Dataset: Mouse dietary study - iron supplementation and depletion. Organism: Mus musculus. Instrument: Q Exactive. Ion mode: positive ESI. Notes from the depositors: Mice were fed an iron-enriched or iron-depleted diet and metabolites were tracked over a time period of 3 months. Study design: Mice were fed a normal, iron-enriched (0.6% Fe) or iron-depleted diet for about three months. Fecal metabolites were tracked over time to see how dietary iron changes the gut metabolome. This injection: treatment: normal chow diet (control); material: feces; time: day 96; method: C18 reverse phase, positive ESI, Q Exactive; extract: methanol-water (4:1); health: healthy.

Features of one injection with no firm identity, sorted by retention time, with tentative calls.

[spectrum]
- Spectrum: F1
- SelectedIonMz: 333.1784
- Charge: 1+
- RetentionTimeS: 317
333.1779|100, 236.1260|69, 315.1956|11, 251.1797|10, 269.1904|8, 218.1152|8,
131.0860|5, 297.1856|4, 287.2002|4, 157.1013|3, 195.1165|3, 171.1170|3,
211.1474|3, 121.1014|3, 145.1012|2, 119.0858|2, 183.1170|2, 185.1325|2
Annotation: Ion C16H26N2NaO4+, likely [M+Na]+ of C16H26N2O4; structure open. A better scan would help confirm this. Estimated probability 0.82.
Assigned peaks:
131.0860 C10H11+
157.1013 C12H13+ (C4H13N2NaO4 lost)
171.1170 C13H15+ (C3H11N2NaO4 lost)
195.1165 C15H15+ (CH11N2NaO4 lost)
218.1152 C11H17NNaO2+ (C5H9NO2 lost)
236.1260 C11H19NNaO3+ (C5H7NO lost)
333.1779 precursor
Chance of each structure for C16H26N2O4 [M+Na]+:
O=C(CCC(=O)N1CCCC1C(=O)O)NC1CCCCCC1 14%
other 86%

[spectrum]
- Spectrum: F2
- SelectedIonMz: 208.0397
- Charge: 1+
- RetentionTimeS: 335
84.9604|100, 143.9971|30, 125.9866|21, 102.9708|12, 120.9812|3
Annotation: Reads as calcium adduct ion (CaC7H10N3O2+). Estimated probability 0.80.

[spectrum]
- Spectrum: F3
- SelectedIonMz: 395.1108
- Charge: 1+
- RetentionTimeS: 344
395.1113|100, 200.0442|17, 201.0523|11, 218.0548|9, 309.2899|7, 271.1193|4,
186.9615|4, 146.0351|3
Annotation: Ion C20H20NaO7+, likely [M+Na]+ of C20H20O7; structure open. Estimated probability 0.89.
Assigned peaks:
146.0351 C7H7NaO2+•
200.0442 C10H9NaO3+•
201.0523 C10H10NaO3+ (C10H10O4 lost)
218.0548 C10H11NaO4+•
395.1113 precursor

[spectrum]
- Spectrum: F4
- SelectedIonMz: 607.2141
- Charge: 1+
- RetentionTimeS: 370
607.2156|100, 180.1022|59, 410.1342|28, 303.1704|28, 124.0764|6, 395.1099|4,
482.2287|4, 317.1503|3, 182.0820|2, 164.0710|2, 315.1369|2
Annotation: Best ion formula, uncertain: C31H36NaO11+. A better scan would help confirm this.

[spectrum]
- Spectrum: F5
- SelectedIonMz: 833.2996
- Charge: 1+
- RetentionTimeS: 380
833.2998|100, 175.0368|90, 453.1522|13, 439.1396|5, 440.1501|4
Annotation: Ion C42H50NaO16+, likely [M+Na]+ of C42H50O16; structure open. Estimated probability 0.84.
Assigned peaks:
175.0368 C8H8NaO3+
453.1522 C23H26NaO8+
833.2998 precursor
Chance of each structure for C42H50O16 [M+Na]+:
COc1cc(C(O)C(CO)Oc2c(OC)cc(C3OCC4C(c5cc(OC)c(OC(CO)C(O)c6ccc(O)c(OC)c6)c(OC)c5)OCC34)cc2OC)ccc1O 22%
COc1cc(C(O)C(CO)Oc2ccc(C(O)C(CO)Oc3c(OC)cc(C4OCC5C(c6cc(OC)c(O)c(OC)c6)OCC45)cc3OC)cc2OC)ccc1O 6%
COc1cc(C(O)C(CO)Oc2c(OC)cc(C(O)C(CO)Oc3c(OC)cc(C4Oc5c(OC)cc(C=CCO)cc5C4CO)cc3OC)cc2OC)ccc1O 5%
COc1cc(C(O)C(CO)Oc2c(OC)cc(C3OCC4C(c5cc(OC)c(OC(CO)C(O)c6cccc(O)c6OC)c(OC)c5)OCC34)cc2OC)ccc1O 4%
other 63%

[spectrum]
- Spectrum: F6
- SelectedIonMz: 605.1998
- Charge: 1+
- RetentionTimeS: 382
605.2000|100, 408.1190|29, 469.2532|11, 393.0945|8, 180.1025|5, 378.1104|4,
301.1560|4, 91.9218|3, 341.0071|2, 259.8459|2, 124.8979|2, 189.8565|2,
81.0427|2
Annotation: Ion C31H34NaO11+, likely [M+Na]+ of C31H34O11; structure open. This ion alone may not settle the call. Estimated probability 0.81.
Assigned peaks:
301.1560 C20H22NaO+
378.1104 C22H18O6+•
393.0945 C20H18NaO7+
408.1190 C21H21NaO7+•
605.2000 precursor

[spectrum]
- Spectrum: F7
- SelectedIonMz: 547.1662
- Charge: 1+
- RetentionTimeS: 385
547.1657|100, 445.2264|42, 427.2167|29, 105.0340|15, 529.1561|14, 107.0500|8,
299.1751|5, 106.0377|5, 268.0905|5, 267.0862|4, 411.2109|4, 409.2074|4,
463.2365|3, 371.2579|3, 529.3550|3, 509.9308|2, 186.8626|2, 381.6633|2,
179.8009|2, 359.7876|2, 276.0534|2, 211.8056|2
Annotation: Precursor loses H2O to 529.1561. By mass alone: 107.0500 C7H7O+. Tentative formulas, best first: C25H30FN4O5P2+ (74% of fragment height).

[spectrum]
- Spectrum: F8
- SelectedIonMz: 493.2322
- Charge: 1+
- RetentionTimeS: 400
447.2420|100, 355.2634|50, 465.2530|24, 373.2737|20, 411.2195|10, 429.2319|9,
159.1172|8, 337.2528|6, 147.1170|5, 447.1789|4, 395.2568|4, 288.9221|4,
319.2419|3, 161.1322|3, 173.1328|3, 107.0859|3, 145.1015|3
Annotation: By mass alone: 159.1172 C12H15+, 147.1170 C11H15+.

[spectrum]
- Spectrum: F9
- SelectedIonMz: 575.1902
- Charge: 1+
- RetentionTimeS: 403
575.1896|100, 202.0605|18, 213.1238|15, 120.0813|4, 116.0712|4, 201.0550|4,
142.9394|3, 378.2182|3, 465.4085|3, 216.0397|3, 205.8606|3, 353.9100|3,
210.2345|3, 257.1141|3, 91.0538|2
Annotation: By mass alone: 120.0813 C8H10N+, 116.0712 C5H10NO2+, 91.0538 C7H7+.

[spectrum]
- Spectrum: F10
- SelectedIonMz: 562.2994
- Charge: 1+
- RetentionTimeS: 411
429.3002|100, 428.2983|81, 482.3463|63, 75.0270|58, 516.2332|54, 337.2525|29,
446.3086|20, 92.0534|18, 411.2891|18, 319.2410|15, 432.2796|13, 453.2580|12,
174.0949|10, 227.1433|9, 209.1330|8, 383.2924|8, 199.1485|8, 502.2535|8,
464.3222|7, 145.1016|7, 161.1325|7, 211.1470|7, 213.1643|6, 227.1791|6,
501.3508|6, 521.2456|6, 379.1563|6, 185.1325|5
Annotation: By mass alone: 161.1325 C12H17+, 145.1016 C11H13+.

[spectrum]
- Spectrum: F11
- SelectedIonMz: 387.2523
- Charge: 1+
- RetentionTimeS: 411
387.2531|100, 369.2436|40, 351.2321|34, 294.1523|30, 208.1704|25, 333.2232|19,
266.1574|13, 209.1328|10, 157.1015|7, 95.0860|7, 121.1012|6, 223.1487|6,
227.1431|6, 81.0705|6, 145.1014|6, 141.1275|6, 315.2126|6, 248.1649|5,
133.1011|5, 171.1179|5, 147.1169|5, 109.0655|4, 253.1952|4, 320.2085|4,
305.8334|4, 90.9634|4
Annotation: Ion C24H35O4+, likely [M+H]+ of C24H34O4; structure open. Class: Steroids and steroid derivatives. Estimated probability 0.81.
Assigned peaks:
81.0705 C6H9+
95.0860 C7H11+
109.0655 C7H9O+
121.1012 C9H13+
133.1011 C10H13+
141.1275 C9H17O+
145.1014 C11H13+
147.1169 C11H15+
157.1015 C12H13+
171.1179 C13H15+
209.1328 C16H17+ (C8H18O4 lost)
223.1487 C17H19+ (C7H16O4 lost)
227.1431 C16H19O+ (C8H16O3 lost)
253.1952 C19H25+ (C5H10O4 lost)
315.2126 C24H27+ (H8O4 lost)
333.2232 C24H29O+ (3 H2O lost)
351.2321 C24H31O2+ (2 H2O lost)
369.2436 C24H33O3+ (H2O lost)
387.2531 precursor
Chance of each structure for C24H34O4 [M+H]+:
Bufalin, CC12CCC(O)CC1CCC1C2CCC2(C)C(c3ccc(=O)oc3)CCC12O 7%
12alpha-hydroxy-3-oxochola-4,6-dien-24-oate, CC(CCC(=O)O)C1CCC2C3C=CC4=CC(=O)CCC4(C)C3CC(O)C12C 5%
other 88%

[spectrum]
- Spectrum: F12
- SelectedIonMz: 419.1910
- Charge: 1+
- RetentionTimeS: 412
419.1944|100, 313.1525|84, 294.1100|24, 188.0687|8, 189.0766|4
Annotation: No annotation.

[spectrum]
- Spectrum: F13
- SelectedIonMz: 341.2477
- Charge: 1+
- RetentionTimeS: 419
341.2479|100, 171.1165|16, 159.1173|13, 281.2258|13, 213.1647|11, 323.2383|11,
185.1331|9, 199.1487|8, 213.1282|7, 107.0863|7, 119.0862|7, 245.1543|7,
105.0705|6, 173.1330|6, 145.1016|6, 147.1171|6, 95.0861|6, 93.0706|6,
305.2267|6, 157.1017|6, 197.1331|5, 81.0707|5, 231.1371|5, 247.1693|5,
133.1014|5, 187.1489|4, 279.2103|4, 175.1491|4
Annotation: Ion C23H33O2+, likely [M+H-2H2O]+ of C23H36O4; structure open. Class: Steroids and steroid derivatives. Estimated probability 0.85.
Assigned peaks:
81.0707 C6H9+
93.0706 C7H9+
95.0861 C7H11+
105.0705 C8H9+
107.0863 C8H11+
119.0862 C9H11+
133.1014 C10H13+
145.1016 C11H13+ (C12H20O2 lost)
147.1171 C11H15+ (C12H18O2 lost)
157.1017 C12H13+ (C11H20O2 lost)
159.1173 C12H15+ (C11H18O2 lost)
171.1165 C13H15+ (C10H18O2 lost)
173.1330 C13H17+ (C10H16O2 lost)
175.1491 C13H19+ (C10H14O2 lost)
185.1331 C14H17+ (C9H16O2 lost)
187.1489 C14H19+ (C9H14O2 lost)
197.1331 C15H17+ (C8H16O2 lost)
199.1487 C15H19+ (C8H14O2 lost)
213.1282 C15H17O+ (C8H16O lost)
213.1647 C16H21+ (C7H12O2 lost)
245.1543 C16H21O2+ (C7H12 lost)
247.1693 C16H23O2+ (C7H10 lost)
279.2103 C21H27+ (C2H6O2 lost)
305.2267 C23H29+ (2 H2O lost)
323.2383 C23H31O+ (H2O lost)
341.2479 precursor
Chance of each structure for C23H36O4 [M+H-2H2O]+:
CC(CC(=O)O)C1CCC2C3C=CC4CC(O)CCC4(C)C3CC(O)C12C 8%
CC(CC(=O)O)C1C=CC2C3C(O)CC4CC(O)CCC4(C)C3CCC12C (in silico) 3%
other 89%

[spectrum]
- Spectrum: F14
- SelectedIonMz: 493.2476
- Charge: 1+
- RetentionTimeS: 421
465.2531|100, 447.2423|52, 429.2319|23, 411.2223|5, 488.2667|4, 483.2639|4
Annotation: Precursor loses CO to 465.2531, CH2O2 to 447.2423, CH2O2 + H2O to 429.2319. Tentative formulas, best first: C23H41O9S+ (87% of fragment height); C32H33N2O3+ (87% of fragment height).

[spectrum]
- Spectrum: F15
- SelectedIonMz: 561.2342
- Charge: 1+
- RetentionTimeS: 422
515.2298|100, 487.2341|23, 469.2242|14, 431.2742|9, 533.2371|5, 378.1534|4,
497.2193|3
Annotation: Precursor loses CH2O2 to 515.2298, C2H2O3 to 487.2341.

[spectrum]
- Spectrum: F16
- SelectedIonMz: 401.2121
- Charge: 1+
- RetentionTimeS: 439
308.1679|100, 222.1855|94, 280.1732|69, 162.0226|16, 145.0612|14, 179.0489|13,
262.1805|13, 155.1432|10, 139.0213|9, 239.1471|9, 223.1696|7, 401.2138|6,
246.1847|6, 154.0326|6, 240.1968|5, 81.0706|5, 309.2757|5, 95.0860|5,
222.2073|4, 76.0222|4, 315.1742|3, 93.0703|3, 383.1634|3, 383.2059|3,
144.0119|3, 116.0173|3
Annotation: Ion C19H33N2O5S+, likely [M+H]+ of C19H32N2O5S; structure open. Class: Carboxylic acids and derivatives. Estimated probability 0.81.
Assigned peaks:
76.0222 C2H6NS+
81.0706 C6H9+
95.0860 C7H11+
139.0213 C7H7OS+
145.0612 C5H9N2O3+
154.0326 C7H8NOS+
155.1432 C10H19O+
162.0226 C5H8NO3S+
222.1855 C14H24NO+ (C5H9NO4S lost)
223.1696 C14H23O2+ (C5H10N2O3S lost)
239.1471 C14H23OS+ (C5H10N2O4 lost)
240.1968 C14H26NO2+ (C5H7NO3S lost)
262.1805 C16H24NO2+ (C3H9NO3S lost)
280.1732 C16H26NOS+ (C3H7NO4 lost)
308.1679 C17H26NO2S+ (C2H7NO3 lost)
401.2138 precursor

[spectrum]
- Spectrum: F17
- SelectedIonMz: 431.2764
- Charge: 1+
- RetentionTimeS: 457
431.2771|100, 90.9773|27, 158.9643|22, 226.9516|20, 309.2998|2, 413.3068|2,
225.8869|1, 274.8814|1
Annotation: Best ion formula, uncertain: C24H40NaO5+. This ion alone may not settle the call.

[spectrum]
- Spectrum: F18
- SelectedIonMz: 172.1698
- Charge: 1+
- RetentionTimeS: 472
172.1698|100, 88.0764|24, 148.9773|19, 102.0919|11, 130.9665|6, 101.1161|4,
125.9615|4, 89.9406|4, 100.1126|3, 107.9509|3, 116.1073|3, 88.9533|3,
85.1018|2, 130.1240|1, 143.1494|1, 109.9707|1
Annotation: Ion C10H22NO+, likely [M+H]+ of C10H21NO; structure open.

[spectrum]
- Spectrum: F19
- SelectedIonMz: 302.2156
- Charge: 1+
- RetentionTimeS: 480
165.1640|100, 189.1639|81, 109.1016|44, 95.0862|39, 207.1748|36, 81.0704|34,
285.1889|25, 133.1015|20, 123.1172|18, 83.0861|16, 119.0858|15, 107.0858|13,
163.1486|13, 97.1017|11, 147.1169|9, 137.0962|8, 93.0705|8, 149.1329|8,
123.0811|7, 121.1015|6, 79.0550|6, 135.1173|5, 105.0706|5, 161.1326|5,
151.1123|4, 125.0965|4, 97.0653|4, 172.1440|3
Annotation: Best ion formula, uncertain: C16H32NO2S+. Estimated probability 0.81.
Assigned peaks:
79.0550 C6H7+
81.0704 C6H9+
83.0861 C6H11+
93.0705 C7H9+
95.0862 C7H11+
97.1017 C7H13+
105.0706 C8H9+ (C8H23NO2S lost)
107.0858 C8H11+ (C8H21NO2S lost)
109.1016 C8H13+ (C8H19NO2S lost)
119.0858 C9H11+ (C7H21NO2S lost)
121.1015 C9H13+ (C7H19NO2S lost)
123.0811 C8H11O+ (C8H21NOS lost)
123.1172 C9H15+ (C7H17NO2S lost)
125.0965 C8H13O+ (C8H19NOS lost)
133.1015 C10H13+ (C6H19NO2S lost)
135.1173 C10H15+ (C6H17NO2S lost)
137.0962 C9H13O+ (C7H19NOS lost)
147.1169 C11H15+ (C5H17NO2S lost)
149.1329 C11H17+ (C5H15NO2S lost)
151.1123 C10H15O+ (C6H17NOS lost)
161.1326 C12H17+ (C4H15NO2S lost)
163.1486 C12H19+ (C4H13NO2S lost)
165.1640 C12H21+ (C4H11NO2S lost)
189.1639 C14H21+ (C2H11NO2S lost)
207.1748 C14H23O+ (C2H9NOS lost)
285.1889 C16H29O2S+ (NH3 lost)
